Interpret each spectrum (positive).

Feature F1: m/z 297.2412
67.0546 67 C5H7+
81.0700 100 C6H9+
85.1013 49 C6H13+
93.0699 35 C7H9+
95.0855 90 C7H11+
109.1011 43 C8H13+
113.0961 58 C7H13O+
121.1013 38
123.1166 34 C9H15+
133.1011 33 C10H13+
145.1012 56 C11H13+
251.1793 32
261.2210 32 C18H29O+ loss of 2 H2O
279.2314 91 C18H31O2+ loss of H2O
Result: The ion is C18H33O3+. A better scan would help confirm this. (p = 0.94). It comes off at 4.0 min.

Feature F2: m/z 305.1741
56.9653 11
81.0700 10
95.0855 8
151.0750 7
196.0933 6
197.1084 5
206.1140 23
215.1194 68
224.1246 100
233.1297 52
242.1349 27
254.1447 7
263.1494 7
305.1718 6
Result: The ion is C18H25O4+. A better scan would help confirm this. Some main peaks are unassigned, so the spectrum may be mixed. It comes off at 4.0 min.

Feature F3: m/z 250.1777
59.0495 10 C3H7O+
67.0546 4 C5H7+
81.0701 14 C6H9+
93.0698 4 C7H9+
95.0854 9 C7H11+
107.0855 6 C8H11+
109.1010 2 C8H13+
117.0698 2 C9H9+
119.0855 4 C9H11+
121.1008 3
124.0869 2
135.0802 2 C9H11O+
135.1170 4 C10H15+
250.1775 100 precursor
Result: [M+Na]+ of C13H25NO2; a weak lead is 13-aminotridec-8-enoic acid, NCCCCC=CCCCCCCC(=O)O or something close to it. This ion alone may not settle the call. (p = 0.61). It comes off at 4.1 min.

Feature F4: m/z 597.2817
126.0220 40 C2H8NO3S+
135.1168 8 C10H15+
149.1322 7 C11H17+
161.1322 9 C12H17+
175.1480 10 C13H19+
201.1642 14 C15H21+
208.0646 14 C7H14NO4S+
215.1796 10 C16H23+
337.2527 9
339.2676 10 C24H35O+
462.2657 13
464.2831 100
465.2860 34
482.2906 8
Result: [M+NH4]+ of C26H45NO9S2; probably Taurochenodeoxycholic acid 3-sulfate, CC(CCC(=O)NCCS(=O)(=O)O)C1CCC2C3C(O)CC4CC(OS(=O)(=O)O)CCC4(C)C3CCC12C or a near isomer. (p = 0.89). It comes off at 3.8 min.
Candidates for C26H45NO9S2 [M+NH4]+, with the chance of each: Taurochenodeoxycholic acid 3-sulfate, CC(CCC(=O)NCCS(=O)(=O)O)C1CCC2C3C(O)CC4CC(OS(=O)(=O)O)CCC4(C)C3CCC12C, p=0.38; Taurochenodeoxycholic acid 7-sulfate, CC(CCC(=O)NCCS(=O)(=O)O)C1CCC2C3C(OS(=O)(=O)O)CC4CC(O)CCC4(C)C3CCC12C, p=0.12; taurodeoxycholic acid 3-sulfate, CC(CCC(=O)NCCS(=O)(=O)O)C1CCC2C3CCC4CC(OS(=O)(=O)O)CCC4(C)C3CC(O)C12C, p=0.09; other, p=0.41

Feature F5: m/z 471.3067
95.0855 100 C7H11+
107.0855 69 C8H11+
119.0855 71 C9H11+
121.1011 78
133.1011 69 C10H13+
140.0681 64
147.1169 61 C11H15+
159.1168 80 C12H15+
161.1324 60 C12H17+
163.1481 67 C12H19+
173.1325 91 C13H17+
175.1481 86 C13H19+
187.1481 87 C14H19+
431.2764 61 C26H39O5+ loss of C3H4
Result: C29H43O5+; most likely C29H42O5 as [M+H]+. No structure assigned. (p = 0.83). It comes off at 4.0 min.

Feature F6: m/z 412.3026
81.0700 13 C6H9+
95.0855 15 C7H11+
105.0695 10 C8H9+
107.0855 14 C8H11+
109.1012 11 C8H13+
118.0862 100
121.1009 12
147.1162 11 C11H15+
159.1169 16 C12H15+
161.1328 12 C12H17+
269.1897 20
341.2478 70 C23H33O2+ loss of H9NO3
342.2504 18
359.2587 27 C23H35O3+ loss of 2 H2O + NH3
Result: The ion is C23H42NO5+. A better scan would help confirm this. (p = 0.91). It comes off at 3.9 min.

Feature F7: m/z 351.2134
81.0700 2 C6H9+
93.0701 1 C7H9+
95.0854 2 C7H11+
107.0855 1 C8H11+
109.1011 2 C8H13+
111.0416 5 C4H8NaO2+
121.1013 1
147.1165 1 C11H15+
245.1511 7 C14H22NaO2+
269.1888 2
287.2000 1 C17H28NaO2+ loss of CH2O2 + H2O
333.2033 11 C18H30NaO4+ loss of H2O
334.2055 2
351.2143 100 precursor
Result: C18H32NaO5+; most likely C18H32O5 as [M+Na]+. No structure assigned. (p = 0.82). It comes off at 3.8 min.

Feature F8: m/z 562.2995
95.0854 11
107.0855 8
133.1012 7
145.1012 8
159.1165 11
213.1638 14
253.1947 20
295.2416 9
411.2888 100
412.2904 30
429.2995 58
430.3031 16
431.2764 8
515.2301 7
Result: Best ion formula, uncertain: C27H48NO9S+. A better scan would help confirm this. It comes off at 4.0 min.

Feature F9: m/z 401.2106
76.0217 9 C2H6NS+
139.0211 9 C7H7OS+
145.0607 18 C5H9N2O3+
154.0319 10 C7H8NOS+
155.1429 15 C10H19O+
162.0220 17 C5H8NO3S+
179.0483 20
222.1852 99 C14H24NO+
223.1886 16
262.1797 15 C16H24NO2+
280.1723 60 C16H26NOS+
281.1754 11
308.1669 100 C17H26NO2S+ loss of C2H7NO3
309.1700 22
Result: C19H33N2O5S+; most likely C19H32N2O5S as [M+H]+. No structure assigned. (p = 0.80). It comes off at 4.1 min.

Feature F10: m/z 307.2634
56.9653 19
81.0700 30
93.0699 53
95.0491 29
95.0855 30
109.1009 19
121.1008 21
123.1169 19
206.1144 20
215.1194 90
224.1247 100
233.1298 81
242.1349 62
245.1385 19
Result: Best ion formula, uncertain: C20H35O2+. Some main peaks are unassigned, so the spectrum may be mixed. It comes off at 3.9 min.

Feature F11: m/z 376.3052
57.0704 42 C4H9+
67.0546 37 C5H7+
70.0655 88
81.0701 95 C6H9+
85.0651 33 C5H9O+
93.0698 42 C7H9+
95.0854 100 C7H11+
107.0856 84 C8H11+
109.1013 98 C8H13+
119.0856 39 C9H11+
121.1009 70
123.0800 38 C8H11O+
291.1949 35
357.2704 96
Result: Best ion formula, uncertain: C20H42NO5+. (p = 0.69). It comes off at 3.8 min.

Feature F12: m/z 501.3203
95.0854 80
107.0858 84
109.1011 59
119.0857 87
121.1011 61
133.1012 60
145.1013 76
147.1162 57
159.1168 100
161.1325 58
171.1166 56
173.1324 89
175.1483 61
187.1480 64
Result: Fragments with one fitting formula: 173.1324 C13H17+, 171.1166 C13H15+, 161.1325 C12H17+, 159.1168 C12H15+, 145.1013 C11H13+, 133.1012 C10H13+, 119.0857 C9H11+, 109.1011 C8H13+, 107.0858 C8H11+, 95.0854 C7H11+. No confident formula. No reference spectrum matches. It comes off at 3.8 min.

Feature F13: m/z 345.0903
228.0478 100 C13H10NOS+
229.0510 16
256.0426 6 C14H10NO2S+ loss of C3H7NO2
274.0528 21 C14H12NO3S+ loss of C3H5NO
327.0793 3
345.0909 15 precursor
Result: Best ion formula, uncertain: C17H17N2O4S+. A better scan would help confirm this. (p = 0.72). It comes off at 3.8 min.

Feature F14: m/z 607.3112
148.0756 23 C9H10NO+
166.0863 100 C9H12NO2+
167.0897 9
180.1019 6 C10H14NO2+
273.1593 8 C16H21N2O2+
291.1697 27 C16H23N2O3+
292.1726 4
Result: Best ion formula, uncertain: C33H43N4O7+. Class: Tetrapyrroles and derivatives. (p = 0.88). It comes off at 3.8 min.

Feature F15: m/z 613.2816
126.0219 41 C2H8NO3S+
180.1019 23 C10H14NO2+
208.0635 14 C7H14NO4S+
209.1329 12
213.1635 8 C16H21+
227.1435 12 C16H19O+
319.2417 23
337.2521 49
338.2560 11
462.2669 100
463.2704 32
480.2779 29
481.2797 11
498.2874 17
Result: [M+NH4]+ of C26H45NO10S2; a weak lead is 3-Sulfocholyltaurine, CC(CCC(=O)NCCS(=O)(=O)O)C1CCC2C3C(O)CC4CC(OS(=O)(=O)O)CCC4(C)C3CC(O)C12C or something close to it. (p = 0.52). It comes off at 3.8 min.
Candidates for C26H45NO10S2 [M+NH4]+, with the chance of each: 3-Sulfocholyltaurine, CC(CCC(=O)NCCS(=O)(=O)O)C1CCC2C3C(O)CC4CC(OS(=O)(=O)O)CCC4(C)C3CC(O)C12C, p=0.28; CC(CCC(=O)NCCS(=O)(=O)O)C1CCC2C3C(OS(=O)(=O)O)CC4CC(O)CCC4(C)C3CC(O)C12C, p=0.14; CC(CCC(=O)NCCS(=O)(=O)O)C1CCC2C3C(O)CC4CC(O)CCC4(C)C3CC(OS(=O)(=O)O)C12C (in silico), p=0.03; other, p=0.55

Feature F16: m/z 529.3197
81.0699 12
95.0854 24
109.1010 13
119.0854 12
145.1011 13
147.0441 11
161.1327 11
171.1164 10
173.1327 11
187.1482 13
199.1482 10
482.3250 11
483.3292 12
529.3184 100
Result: Fragments with one fitting formula: 173.1327 C13H17+, 161.1327 C12H17+, 145.1011 C11H13+, 119.0854 C9H11+, 109.1010 C8H13+, 95.0854 C7H11+, 81.0699 C6H9+. Formula candidates: C28H49O7S+ (score 0.25, explains 100%). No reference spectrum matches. It comes off at 4.1 min.

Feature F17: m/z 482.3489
75.0265 45
95.0853 26 C7H11+
107.0854 21 C8H11+
121.1013 20
126.0217 32
133.1009 27 C10H13+
145.1013 19 C11H13+
147.1167 31 C11H15+
159.1172 23 C12H15+
161.1322 29 C12H17+
173.1327 19 C13H17+
411.2893 37 C27H39O3+ loss of H9NO3
429.2993 100 C27H41O4+ loss of 2 H2O + NH3
430.3029 35
Result: C27H48NO6+; most likely C27H44O6 as [M+NH4]+. No structure assigned. (p = 0.72). It comes off at 4.1 min.

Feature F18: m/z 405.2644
81.0699 21 C6H9+
95.0855 29 C7H11+
109.1010 18 C8H13+
145.1012 20 C11H13+
209.1333 19 C16H17+
305.2241 23 C23H29+
323.2360 46 C23H31O+ loss of CH6O4
333.2210 26 C24H29O+ loss of H8O4
351.2321 100 C24H31O2+ loss of 3 H2O
352.2353 26
369.2427 95 C24H33O3+ loss of 2 H2O
370.2449 23
387.2534 64 C24H35O4+ loss of H2O
405.2649 27 precursor
Result: C24H37O5+; most likely C24H36O5 as [M+H]+. No structure assigned. Class: Steroids and steroid derivatives. (p = 0.83). It comes off at 3.8 min.
Candidates for C24H36O5 [M+H]+, with the chance of each: 12alpha-hydroxy-3,7-diketocholanic acid, CC(CCC(=O)O)C1CCC2C3C(=O)CC4CC(=O)CCC4(C)C3CC(O)C12C, p=0.15; 3alpha,12alpha-Dihydroxy-6-oxo-5beta-chol-7-en-24-oic Acid, CC(CCC(=O)O)C1CCC2C3=CC(=O)C4CC(O)CCC4(C)C3CC(O)C21C, p=0.09; 6,7-diketolithocholic acid, CC(CCC(=O)O)C1CCC2C3C(=O)C(=O)C4CC(O)CCC4(C)C3CCC12C, p=0.04; 3alpha-Hydroxy-1,7-dioxo-5beta-cholan-24-oic Acid, CC(CCC(=O)O)C1CCC2C3C(=O)CC4CC(O)CC(=O)C4(C)C3CCC12C, p=0.04; 2beta,3beta-Dihydroxy-6-oxo-5alpha-chol-7-en-24-oic acid, CC(CCC(=O)O)C1CCC2C3=CC(=O)C4CC(O)C(O)CC4(C)C3CCC21C, p=0.03; other, p=0.65

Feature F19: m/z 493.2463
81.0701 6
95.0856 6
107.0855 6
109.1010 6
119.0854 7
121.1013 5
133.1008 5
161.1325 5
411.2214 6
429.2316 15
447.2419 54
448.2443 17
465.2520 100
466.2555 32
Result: Best ion formula, uncertain: C26H37O9+. A better scan would help confirm this. It comes off at 3.9 min.

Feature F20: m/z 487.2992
95.0855 53 C7H11+
119.0855 49 C9H11+
133.1010 46 C10H13+
145.1012 59 C11H13+
147.1167 45 C11H15+
159.1168 80 C12H15+
161.1324 98 C12H17+
171.1168 51 C13H15+
173.1324 82 C13H17+
187.1479 100 C14H19+
199.1481 72 C15H19+
201.1635 46 C15H21+
233.1537 44 C15H21O2+
245.1535 49 C16H21O2+
Result: C27H44NaO6+; most likely C27H44O6 as [M+Na]+. No structure assigned. This ion alone may not settle the call. (p = 0.73). It comes off at 4.1 min.

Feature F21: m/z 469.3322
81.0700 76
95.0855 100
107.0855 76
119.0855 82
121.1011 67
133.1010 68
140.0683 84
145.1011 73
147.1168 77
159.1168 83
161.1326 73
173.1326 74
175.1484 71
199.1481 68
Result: Fragments with one fitting formula: 173.1326 C13H17+, 161.1326 C12H17+, 159.1168 C12H15+, 147.1168 C11H15+, 145.1011 C11H13+, 133.1010 C10H13+, 119.0855 C9H11+, 107.0855 C8H11+, 95.0855 C7H11+, 81.0700 C6H9+. No confident formula. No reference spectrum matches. It comes off at 3.8 min.

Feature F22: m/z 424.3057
235.1485 11
243.1377 10
245.1533 14
253.1585 11
271.1688 22
307.2407 9 C23H31+
317.2261 15
335.2366 39 C24H31O+ loss of H11NO4
336.2398 11
353.2476 100 C24H33O2+ loss of H9NO3
354.2510 32
371.2579 53 C24H35O3+ loss of 2 H2O + NH3
372.2616 15
389.2689 32 C24H37O4+ loss of H2O + NH3
Result: [M+NH4]+ of C24H38O5; best candidate, uncertain: 7-Ketodeoxycholic acid, CC(CCC(=O)O)C1CCC2C3C(=O)CC4CC(O)CCC4(C)C3CC(O)C12C. (p = 0.66). It comes off at 4.0 min.
Candidates for C24H38O5 [M+NH4]+, with the chance of each: 7-Ketodeoxycholic acid, CC(CCC(=O)O)C1CCC2C3C(=O)CC4CC(O)CCC4(C)C3CC(O)C12C, p=0.66; other, p=0.34

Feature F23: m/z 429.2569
81.0701 4 C6H9+
93.0699 3 C7H9+
95.0856 4 C7H11+
107.0854 3 C8H11+
121.1013 3
123.0441 3 C7H7O2+
126.0219 10
133.0648 32 C9H9O+
134.0682 3
145.1010 3 C11H13+
157.1009 3 C12H13+
159.1166 3 C12H15+
411.2905 6
429.2607 100 precursor
Result: C24H38NaO5+; most likely C24H38O5 as [M+Na]+. No structure assigned. A better scan would help confirm this. (p = 0.87). It comes off at 4.0 min.
Candidates for C24H38O5 [M+Na]+, with the chance of each: 3-Dehydrocholic acid, CC(CCC(=O)O)C1CCC2C3C(O)CC4CC(=O)CCC4(C)C3CC(O)C12C, p=0.21; 3alpha,6beta,7beta-Trihydroxy-5beta-chol-22-en-24-oic Acid, CC(C=CC(=O)O)C1CCC2C3C(O)C(O)C4CC(O)CCC4(C)C3CCC12C, p=0.05; other, p=0.74

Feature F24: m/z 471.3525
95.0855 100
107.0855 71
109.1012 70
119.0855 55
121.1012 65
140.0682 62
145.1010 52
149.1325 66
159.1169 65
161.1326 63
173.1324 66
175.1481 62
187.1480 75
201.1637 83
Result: Fragments with one fitting formula: 173.1324 C13H17+, 161.1326 C12H17+, 159.1169 C12H15+, 149.1325 C11H17+, 145.1010 C11H13+, 119.0855 C9H11+, 109.1012 C8H13+, 107.0855 C8H11+, 95.0855 C7H11+. No confident formula. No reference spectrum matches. It comes off at 3.9 min.

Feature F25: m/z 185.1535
69.0702 53 C5H9+
81.0700 19 C6H9+
83.0856 55 C6H11+
84.9598 100
93.0699 27 C7H9+ loss of C4H12O2
97.0648 22 C6H9O+ loss of C5H12O
102.9702 19
107.0854 24 C8H11+ loss of C3H10O2
121.1013 19
126.0548 32
143.9966 19
149.1325 76 C11H17+ loss of 2 H2O
162.0073 21
167.1431 30 C11H19O+ loss of H2O
Result: The ion is C11H21O2+. (p = 1.00). It comes off at 3.8 min.

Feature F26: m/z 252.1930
67.0546 1 C5H7+
69.0702 2 C5H9+
81.0699 1 C6H9+
83.0858 1 C6H11+
93.0698 1 C7H9+
95.0855 2 C7H11+
104.1069 4 C5H14NO+
107.0851 1 C8H11+
121.1009 1
132.1019 1 C6H14NO2+
152.0069 1
223.1166 2
232.1220 2
252.1932 100 precursor
Result: C13H27NNaO2+; most likely C13H27NO2 as [M+Na]+. No structure assigned. This ion alone may not settle the call. (p = 0.76). It comes off at 3.8 min.

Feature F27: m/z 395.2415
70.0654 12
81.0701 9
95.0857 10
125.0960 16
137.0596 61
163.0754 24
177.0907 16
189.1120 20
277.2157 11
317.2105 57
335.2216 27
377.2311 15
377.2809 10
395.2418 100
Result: Neutral losses: H2O to 377.2311, C2H4O2 to 335.2216. Fragments with one fitting formula: 95.0857 C7H11+, 81.0701 C6H9+, 70.0654 C4H8N+. No confident formula. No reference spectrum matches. It comes off at 3.7 min.

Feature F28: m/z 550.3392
81.0700 13 C6H9+
109.1012 20 C8H13+
145.1010 12 C11H13+
159.1168 16 C12H15+
213.1638 12 C16H21+
253.1953 10 C19H25+
255.2109 12 C19H27+
363.3045 15
381.3151 100
382.3192 32
399.3258 86 C24H47O2S+
400.3293 29
417.3364 58 C24H49O3S+
418.3398 23
Result: C27H52NO8S+; most likely C27H48O8S as [M+NH4]+. No structure assigned. (p = 0.96). It comes off at 3.8 min.
Candidates for C27H48O8S [M+NH4]+, with the chance of each: CC(CCCC(C)(O)COS(=O)(=O)O)C1CCC2C3C(O)CC4CC(O)CCC4(C)C3CC(O)C12C, p=0.14; 5b-Cyprinol sulfate, CC(CCCC(CO)COS(=O)(=O)O)C1CCC2C3C(O)CC4CC(O)CCC4(C)C3CC(O)C12C, p=0.06; CC(CO)C(CCC(C)C1CCC2C3C(O)CC4CC(O)CCC4(C)C3CC(O)C12C)OS(=O)(=O)O (in silico), p=0.03; other, p=0.77

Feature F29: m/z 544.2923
81.0699 23 C6H9+
95.0851 13 C7H11+
107.0853 11 C8H11+
145.1010 13 C11H13+
147.1165 12 C11H15+
159.1168 12 C12H15+
267.1730 13 C19H23O+
393.2780 53
411.2893 100 C24H43O3S+
412.2943 38
420.1807 26
429.2978 39
464.3376 51 C27H46NO5+ loss of SO3
465.3398 11
Result: The ion is C27H46NO8S+. A better scan would help confirm this. (p = 0.92). It comes off at 4.1 min.

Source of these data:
Organism or sample type: Mus musculus
MS platform: Q Exactive
Preparation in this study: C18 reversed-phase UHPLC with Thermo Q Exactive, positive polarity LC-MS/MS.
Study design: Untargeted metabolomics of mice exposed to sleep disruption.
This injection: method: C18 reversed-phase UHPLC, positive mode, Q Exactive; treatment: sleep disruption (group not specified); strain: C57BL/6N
Dataset: ONR MouseStudy
MassIVE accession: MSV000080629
